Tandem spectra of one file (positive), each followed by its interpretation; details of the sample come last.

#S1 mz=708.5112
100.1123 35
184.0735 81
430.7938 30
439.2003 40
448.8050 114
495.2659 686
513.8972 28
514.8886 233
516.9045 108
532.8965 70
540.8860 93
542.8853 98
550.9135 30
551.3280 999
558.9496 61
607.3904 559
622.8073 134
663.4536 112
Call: Precursor loses C2H7N to 663.4536. Candidate ion formulas, none certain: C44H71NO4P+ (48% of fragment height). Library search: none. RT 5364 s.

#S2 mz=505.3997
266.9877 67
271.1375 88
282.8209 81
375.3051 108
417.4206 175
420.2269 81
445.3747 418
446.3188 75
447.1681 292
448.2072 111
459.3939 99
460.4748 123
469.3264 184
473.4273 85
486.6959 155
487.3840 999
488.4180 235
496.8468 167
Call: Tentative composition C30H53N2O4+. RT 5221 s.

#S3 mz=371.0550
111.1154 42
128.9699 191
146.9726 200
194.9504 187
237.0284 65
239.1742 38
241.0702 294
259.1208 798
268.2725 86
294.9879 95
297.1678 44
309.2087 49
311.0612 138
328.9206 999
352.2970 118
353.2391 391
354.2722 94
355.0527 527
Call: Reads as metal adduct ion. This scan alone may not settle the call. Estimated probability 0.76. RT 5147 s.

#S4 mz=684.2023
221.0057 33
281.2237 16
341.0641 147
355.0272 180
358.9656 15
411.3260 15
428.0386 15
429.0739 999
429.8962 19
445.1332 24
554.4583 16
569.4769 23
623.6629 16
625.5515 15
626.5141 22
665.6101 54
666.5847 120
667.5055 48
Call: Reads as siloxane background ion. This scan alone may not settle the call. Estimated probability 0.93. RT 5362 s.

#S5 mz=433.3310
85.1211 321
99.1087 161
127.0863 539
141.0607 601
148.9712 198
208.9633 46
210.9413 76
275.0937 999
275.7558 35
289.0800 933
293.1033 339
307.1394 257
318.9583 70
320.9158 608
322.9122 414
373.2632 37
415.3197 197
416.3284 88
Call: Tentative composition C27H45O4+. Much of the strong signal is not assigned to this ion. RT 5067 s.

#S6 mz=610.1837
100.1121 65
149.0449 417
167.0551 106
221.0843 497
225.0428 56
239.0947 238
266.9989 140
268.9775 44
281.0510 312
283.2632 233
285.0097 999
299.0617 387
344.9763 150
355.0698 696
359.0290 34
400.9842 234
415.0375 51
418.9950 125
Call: Low-mass fragments fit 149.0449 C5H9O5+, 100.1121 C6H14N+. Formula: undetermined. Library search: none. RT 5099 s.

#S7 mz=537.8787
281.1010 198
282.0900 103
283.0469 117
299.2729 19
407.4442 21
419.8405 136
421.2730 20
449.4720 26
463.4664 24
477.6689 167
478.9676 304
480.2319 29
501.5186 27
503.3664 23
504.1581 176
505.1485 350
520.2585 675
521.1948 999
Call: Reads as inorganic or metal-containing ion. This scan alone may not settle the call. Estimated probability 0.78. RT 5263 s.

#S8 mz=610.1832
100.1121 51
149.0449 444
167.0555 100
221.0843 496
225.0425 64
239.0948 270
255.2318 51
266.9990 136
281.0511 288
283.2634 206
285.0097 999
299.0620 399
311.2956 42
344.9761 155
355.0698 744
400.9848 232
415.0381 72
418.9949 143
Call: Low-mass fragments fit 149.0449 C5H9O5+, 100.1121 C6H14N+. Formula: undetermined. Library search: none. RT 5348 s.

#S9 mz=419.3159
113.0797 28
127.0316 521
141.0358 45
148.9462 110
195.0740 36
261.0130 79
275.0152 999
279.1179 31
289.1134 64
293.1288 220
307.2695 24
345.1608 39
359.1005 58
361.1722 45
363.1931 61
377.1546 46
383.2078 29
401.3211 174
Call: Ion formula C26H43O4+; adduct and structure open. This scan alone may not settle the call. Much of the strong signal is not assigned to this ion. RT 5305 s.

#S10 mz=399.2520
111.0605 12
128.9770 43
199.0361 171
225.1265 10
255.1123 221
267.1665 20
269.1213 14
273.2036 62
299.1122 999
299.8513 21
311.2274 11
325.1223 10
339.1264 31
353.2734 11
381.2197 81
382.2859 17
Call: Ion formula C18H40O7P+; adduct and structure open. This scan alone may not settle the call. Much of the strong signal is not assigned to this ion. RT 4962 s.

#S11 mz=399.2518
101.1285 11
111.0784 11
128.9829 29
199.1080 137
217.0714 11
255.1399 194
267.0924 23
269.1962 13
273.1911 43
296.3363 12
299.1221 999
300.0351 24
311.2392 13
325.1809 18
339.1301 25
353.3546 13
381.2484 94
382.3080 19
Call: Ion formula C18H40O7P+; adduct and structure open. This scan alone may not settle the call. Much of the strong signal is not assigned to this ion. RT 5054 s.

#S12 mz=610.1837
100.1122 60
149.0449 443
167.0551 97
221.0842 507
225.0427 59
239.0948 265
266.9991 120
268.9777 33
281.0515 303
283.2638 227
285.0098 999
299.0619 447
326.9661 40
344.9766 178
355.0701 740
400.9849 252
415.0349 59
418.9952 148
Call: Low-mass fragments fit 149.0449 C5H9O5+, 100.1122 C6H14N+. Formula: undetermined. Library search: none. RT 5037 s.

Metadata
Sample origin: Mus musculus
MS platform: LTQ Orbitrap Velos Pro
Method: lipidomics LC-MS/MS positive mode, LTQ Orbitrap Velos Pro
Time: 7 days
Material: lung
Treatment: mock inoculation (PBS)
Data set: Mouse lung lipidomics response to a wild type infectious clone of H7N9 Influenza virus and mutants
Tags: omics, lipidomics, H7N9
Repository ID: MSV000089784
